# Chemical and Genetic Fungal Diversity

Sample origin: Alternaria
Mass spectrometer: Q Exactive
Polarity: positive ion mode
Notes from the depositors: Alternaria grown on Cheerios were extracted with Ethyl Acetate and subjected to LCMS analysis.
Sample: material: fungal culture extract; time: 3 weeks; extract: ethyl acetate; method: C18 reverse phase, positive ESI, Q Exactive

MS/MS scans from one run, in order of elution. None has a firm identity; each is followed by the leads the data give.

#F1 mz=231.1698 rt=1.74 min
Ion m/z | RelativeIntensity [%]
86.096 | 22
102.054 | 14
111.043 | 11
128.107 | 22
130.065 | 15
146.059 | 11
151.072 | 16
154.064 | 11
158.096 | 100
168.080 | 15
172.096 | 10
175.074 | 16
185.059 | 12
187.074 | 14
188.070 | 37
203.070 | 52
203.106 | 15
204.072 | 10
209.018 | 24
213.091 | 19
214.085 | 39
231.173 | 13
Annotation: Best ion formula, uncertain: C11H23N2O3+. A better scan would help confirm this. Much of the strong signal is not assigned to this ion.

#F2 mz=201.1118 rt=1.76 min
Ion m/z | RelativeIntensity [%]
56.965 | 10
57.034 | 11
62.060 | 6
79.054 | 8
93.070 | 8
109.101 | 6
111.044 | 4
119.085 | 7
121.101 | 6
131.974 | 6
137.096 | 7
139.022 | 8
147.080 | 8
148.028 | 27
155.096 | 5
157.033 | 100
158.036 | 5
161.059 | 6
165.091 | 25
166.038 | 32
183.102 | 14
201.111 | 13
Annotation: Composition C10H17O4+; not identified further. A better scan would help confirm this. Much of the strong signal is not assigned to this ion.

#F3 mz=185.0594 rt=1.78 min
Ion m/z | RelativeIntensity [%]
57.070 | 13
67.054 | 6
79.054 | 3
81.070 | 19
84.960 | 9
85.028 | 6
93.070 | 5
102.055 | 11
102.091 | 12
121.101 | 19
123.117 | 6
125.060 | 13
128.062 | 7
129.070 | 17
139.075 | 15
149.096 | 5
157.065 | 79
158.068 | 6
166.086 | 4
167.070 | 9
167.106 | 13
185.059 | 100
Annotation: Likely formula C12H8O2 ([M+H]+, ion C12H9O2+).

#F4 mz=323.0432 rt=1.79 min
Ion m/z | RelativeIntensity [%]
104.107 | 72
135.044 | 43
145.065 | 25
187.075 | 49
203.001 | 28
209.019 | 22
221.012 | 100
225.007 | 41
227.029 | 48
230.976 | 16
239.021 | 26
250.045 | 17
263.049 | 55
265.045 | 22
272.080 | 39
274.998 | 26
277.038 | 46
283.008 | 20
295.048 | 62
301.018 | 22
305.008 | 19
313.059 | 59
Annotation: Likely metal adduct ion. Estimated probability 0.55.

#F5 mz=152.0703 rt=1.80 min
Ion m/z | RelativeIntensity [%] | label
67.054 | 4 | C5H7+ (C3H3NO2 lost)
79.054 | 8 | C6H7+ (C2H3NO2 lost)
81.070 | 4 | 
83.049 | 6 | C5H7O+ (C3H3NO lost)
93.070 | 7 | C7H9+ (CHNO2 lost)
95.049 | 4 | C6H7O+ (C2H3NO lost)
105.070 | 4 | 
107.049 | 5 | C7H7O+ (CH3NO lost)
107.085 | 9 | 
110.060 | 100 | C6H8NO+ (C2H2O lost)
111.044 | 11 | C6H7O2+ (C2H3N lost)
111.063 | 4 | 
111.080 | 7 | 
111.968 | 8 | 
125.023 | 4 | 
125.059 | 4 | 
125.096 | 5 | 
129.979 | 6 | 
135.044 | 6 | C8H7O2+ (NH3 lost)
135.080 | 8 | 
135.091 | 17 | 
152.070 | 16 | precursor
Annotation: Tentatively Acetaminophen, CC(=O)Nc1ccc(O)cc1 (C8H9NO2, [M+H]+). Estimated probability 0.51.
Ranked candidates for C8H9NO2 [M+H]+: 0.51 Acetaminophen, CC(=O)Nc1ccc(O)cc1; 0.13 3-Acetamidophenol, CC(=O)Nc1cccc(O)c1; 0.03 N-(6-oxocyclohexa-1,4-dien-1-yl)acetamide, CC(=O)NC1=CCC=CC1=O; 0.33 other

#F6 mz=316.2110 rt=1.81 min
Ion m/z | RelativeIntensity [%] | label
62.060 | 6 | C2H8NO+
81.070 | 5 | C6H9+
102.091 | 100 | C5H12NO+
115.039 | 4 | C5H7O3+
123.117 | 23 | C9H15+
128.107 | 4 | 
130.065 | 3 | 
216.123 | 4 | 
257.024 | 4 | 
287.034 | 8 | 
299.034 | 8 | 
316.211 | 54 | precursor
Annotation: Tentatively COC(=O)CCC(=O)OCCN1C(C)(C)CC(O)CC1(C)C or a related isomer (C16H29NO5, [M+H]+). Estimated probability 0.51.
Ranked candidates for C16H29NO5 [M+H]+: 0.12 COC(=O)CCC(=O)OCCN1C(C)(C)CC(O)CC1(C)C; 0.03 C=C(CC(=O)OC)OOCCN1C(C)(C)CC(O)CC1(C)C; 0.85 other

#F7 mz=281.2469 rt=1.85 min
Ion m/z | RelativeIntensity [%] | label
55.054 | 23 | C4H7+
57.070 | 24 | C4H9+
69.070 | 50 | C5H9+
81.070 | 34 | C6H9+
83.085 | 54 | C6H11+
95.085 | 44 | C7H11+
97.101 | 56 | C7H13+
109.101 | 26 | C8H13+
111.117 | 28 | C8H15+
121.101 | 20 | C9H13+
133.101 | 25 | C10H13+
147.117 | 20 | C11H15+
161.059 | 38 | 
185.059 | 100 | 
203.070 | 74 | 
211.034 | 66 | 
223.027 | 35 | 
235.027 | 29 | 
245.080 | 20 | 
245.226 | 43 | C18H29+ (2 H2O lost)
263.236 | 30 | C18H31O+ (H2O lost)
277.038 | 39 | 
Annotation: Composition C18H33O2+; not identified further. Estimated probability 1.00.

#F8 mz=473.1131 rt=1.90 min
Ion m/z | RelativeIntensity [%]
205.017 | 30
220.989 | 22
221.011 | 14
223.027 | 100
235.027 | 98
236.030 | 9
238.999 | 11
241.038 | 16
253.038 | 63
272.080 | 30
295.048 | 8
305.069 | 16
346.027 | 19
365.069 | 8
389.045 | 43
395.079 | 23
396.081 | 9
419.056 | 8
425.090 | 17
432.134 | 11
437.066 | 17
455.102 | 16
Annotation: Likely metal adduct ion. Estimated probability 0.59.

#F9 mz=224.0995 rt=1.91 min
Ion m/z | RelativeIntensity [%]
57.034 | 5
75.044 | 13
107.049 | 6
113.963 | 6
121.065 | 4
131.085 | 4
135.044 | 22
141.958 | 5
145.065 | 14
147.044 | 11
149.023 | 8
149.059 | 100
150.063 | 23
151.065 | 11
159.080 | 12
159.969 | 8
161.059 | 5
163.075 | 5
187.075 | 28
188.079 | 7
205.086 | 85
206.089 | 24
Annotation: Likely formula C12H14O4 ([M+H]+, ion C12H15O4+). The selected precursor is its M+1 isotope peak. Estimated probability 0.92.

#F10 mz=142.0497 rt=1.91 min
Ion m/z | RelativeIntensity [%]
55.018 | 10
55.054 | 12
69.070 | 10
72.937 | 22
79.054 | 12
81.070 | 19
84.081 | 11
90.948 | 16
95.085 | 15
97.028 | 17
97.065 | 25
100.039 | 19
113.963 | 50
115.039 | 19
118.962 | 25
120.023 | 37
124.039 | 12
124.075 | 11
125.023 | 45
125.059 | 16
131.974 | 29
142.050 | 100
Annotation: Composition C6H8NO3+; not identified further. A better scan would help confirm this.

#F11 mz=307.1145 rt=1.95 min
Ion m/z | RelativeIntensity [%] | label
135.044 | 6 | C8H7O2+
149.059 | 4 | C9H9O2+
151.039 | 4 | 
185.059 | 4 | 
229.083 | 82 | C12H14NaO3+ (C2H6O3 lost)
230.087 | 6 | 
237.032 | 5 | 
247.094 | 100 | C12H16NaO4+ (C2H4O2 lost)
248.097 | 6 | 
261.043 | 3 | 
265.044 | 8 | 
267.120 | 4 | 
276.995 | 3 | 
307.116 | 13 | precursor
Annotation: Likely formula C14H20O6 ([M+Na]+, ion C14H20NaO6+). Estimated probability 0.90.

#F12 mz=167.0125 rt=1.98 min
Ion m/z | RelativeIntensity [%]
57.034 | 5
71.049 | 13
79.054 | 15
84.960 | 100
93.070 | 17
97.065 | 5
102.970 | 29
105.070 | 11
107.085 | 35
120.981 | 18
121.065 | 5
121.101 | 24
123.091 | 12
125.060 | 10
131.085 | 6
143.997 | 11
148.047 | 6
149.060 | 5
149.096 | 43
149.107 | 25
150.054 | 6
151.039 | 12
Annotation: Probably not a sample metabolite as such: calcium adduct ion, CaC5H7N2O2+. A better scan would help confirm this. Estimated probability 0.87.

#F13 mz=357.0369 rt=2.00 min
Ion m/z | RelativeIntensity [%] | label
117.069 | 1 | C9H9+
133.064 | 2 | C9H9O+
145.065 | 12 | C10H9O+
149.059 | 22 | C9H9O2+
150.063 | 1 | 
161.059 | 10 | C10H9O2+
173.059 | 8 | C11H9O2+
179.070 | 5 | C10H11O3+
191.070 | 26 | C11H11O3+
192.073 | 1 | 
209.081 | 1 | 
257.088 | 2 | C12H14N2NaO3+ (CH2Cl2O lost)
258.064 | 2 | C13H14ClNNaO+ (H2ClNO3 lost)
266.157 | 1 | 
275.000 | 1 | 
293.010 | 1 | 
309.112 | 1 | 
316.026 | 1 | 
321.112 | 2 | 
328.194 | 2 | 
339.122 | 3 | 
357.037 | 100 | precursor
Annotation: Best ion formula, uncertain: C13H16Cl2N2NaO4+. This ion alone may not settle the call. Estimated probability 0.70.

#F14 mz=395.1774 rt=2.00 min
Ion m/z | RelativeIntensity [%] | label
113.021 | 34 | C3H6NaO3+
135.044 | 2 | 
187.005 | 2 | 
205.017 | 9 | 
216.087 | 5 | C9H14NO5+
223.027 | 43 | 
224.031 | 3 | 
235.027 | 21 | 
241.038 | 7 | 
243.147 | 3 | C13H20N2NaO+
246.133 | 5 | C11H20NO5+
253.038 | 13 | 
275.136 | 14 | C13H20N2NaO3+
287.136 | 38 | C14H20N2NaO3+
288.139 | 4 | 
305.146 | 6 | C14H22N2NaO4+ (C3H6O3 lost)
317.146 | 5 | C15H22N2NaO4+ (C2H6O3 lost)
348.007 | 2 | 
365.068 | 3 | 
377.166 | 4 | 
383.077 | 3 | 
395.177 | 100 | precursor
Annotation: Composition C17H28N2NaO7+; not identified further. This ion alone may not settle the call. Estimated probability 0.94.

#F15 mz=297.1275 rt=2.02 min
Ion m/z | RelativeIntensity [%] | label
71.085 | 4 | 
81.070 | 5 | 
95.085 | 4 | 
99.080 | 4 | 
173.054 | 68 | 
175.070 | 7 | 
193.080 | 4 | 
205.081 | 98 | C6H10N6NaO+ (C3H8O3 lost)
206.083 | 4 | 
227.002 | 3 | 
235.091 | 30 | C7H12N6NaO2+ (C2H6O2 lost)
237.107 | 100 | C7H14N6NaO2+ (C2H4O2 lost)
238.109 | 5 | 
249.107 | 84 | C8H14N6NaO2+ (CH4O2 lost)
250.108 | 4 | 
267.117 | 13 | C8H16N6NaO3+ (CH2O lost)
279.231 | 6 | 
297.129 | 10 | precursor
Annotation: Best ion formula, uncertain: C9H18N6NaO4+. Estimated probability 0.55.
Ranked candidates for C9H18N6O4 [M+Na]+: 0.08 COCNc1nc(NCOC)nc(N(CO)CO)n1; 0.07 COCN(COC)c1nc(N)nc(N(CO)CO)n1; 0.07 COCN(CO)c1nc(N)nc(N(CO)COC)n1 (in silico); 0.78 other
